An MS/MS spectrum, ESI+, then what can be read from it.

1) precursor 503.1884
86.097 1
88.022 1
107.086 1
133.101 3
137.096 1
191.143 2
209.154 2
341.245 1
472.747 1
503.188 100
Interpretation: By mass alone: 133.101 C10H13+, 107.086 C8H11+, 86.097 C5H12N+. Often a marker: 86.097 (leucine or isoleucine immonium); isomers are possible. No confident formula. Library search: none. CE 27.5.

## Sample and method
Study organism: Clematis chinensis
MS platform: Q Exactive
Dataset: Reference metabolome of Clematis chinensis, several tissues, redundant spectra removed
